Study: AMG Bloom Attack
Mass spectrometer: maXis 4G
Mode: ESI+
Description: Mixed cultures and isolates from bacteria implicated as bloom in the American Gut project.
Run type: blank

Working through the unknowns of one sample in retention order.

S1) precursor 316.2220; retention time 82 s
286.1649 : 9999, 86.0950 : 9618 <C5H12N+>, 199.1801 : 6288, 130.0636 : 5751 <C9H8N+ loss of C6H22N2O4>, 173.1269 : 4960 <C8H17N2O2+ loss of C7H13NO2>, 244.1640 : 3591 <C11H22N3O3+ loss of C4H8O>, 298.1172 : 3557, 159.0908 : 2995 <C10H11N2+ loss of C5H19NO4>, 84.0788 : 2756, 201.1225 : 2556 <C9H17N2O3+ loss of C6H13NO>, 227.1721 : 2470, 300.1683 : 2423, 270.1221 : 2265, 132.0797 : 1813 <C9H10N+ loss of C6H20N2O4>, 199.1134 : 1813, 203.1373 : 1715 <C9H19N2O3+ loss of C6H11NO>, 125.0695 : 1429 <C6H9N2O+ loss of C9H21NO3>, 227.1172 : 1399, 147.1121 : 1250 <C6H15N2O2+ loss of C9H15NO2>, 129.1012 : 1246 <C6H13N2O+ loss of C9H17NO3>, 153.0641 : 1233 <C7H9N2O2+ loss of C8H21NO2>, 200.1844 : 1182, 255.1128 : 1092, 171.1443 : 986, 120.0791 : 981 <C8H10N+ loss of C7H20N2O4>, 131.0655 : 870, 277.1580 : 781, 84.0430 : 759 <C4H6NO+>
Annotation: Ion C15H30N3O4+, likely [M+H]+ of C15H29N3O4; structure open. Confidence 0.95.

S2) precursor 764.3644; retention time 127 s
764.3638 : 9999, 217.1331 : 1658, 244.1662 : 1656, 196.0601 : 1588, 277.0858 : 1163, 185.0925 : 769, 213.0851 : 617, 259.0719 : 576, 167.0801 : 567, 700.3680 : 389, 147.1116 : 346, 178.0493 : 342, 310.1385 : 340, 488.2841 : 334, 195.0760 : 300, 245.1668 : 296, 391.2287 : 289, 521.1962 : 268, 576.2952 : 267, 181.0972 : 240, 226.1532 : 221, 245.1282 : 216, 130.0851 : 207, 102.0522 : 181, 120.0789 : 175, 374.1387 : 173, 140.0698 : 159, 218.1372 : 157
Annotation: By mass alone: 147.1116 C6H15N2O2+, 140.0698 C7H10NO2+. Formula: undetermined. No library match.

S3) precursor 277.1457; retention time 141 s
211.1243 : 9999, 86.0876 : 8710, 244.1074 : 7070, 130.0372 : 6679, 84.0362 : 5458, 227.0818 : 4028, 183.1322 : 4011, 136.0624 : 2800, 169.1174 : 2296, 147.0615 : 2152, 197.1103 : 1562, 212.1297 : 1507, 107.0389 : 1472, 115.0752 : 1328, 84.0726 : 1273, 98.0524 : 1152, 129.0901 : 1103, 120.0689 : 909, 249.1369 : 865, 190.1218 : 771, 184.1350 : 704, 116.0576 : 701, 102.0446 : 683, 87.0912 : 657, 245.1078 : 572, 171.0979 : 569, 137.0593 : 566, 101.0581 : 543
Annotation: By mass alone: 129.0901 C7H13O2+, 115.0752 C6H11O2+. Formula: undetermined. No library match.
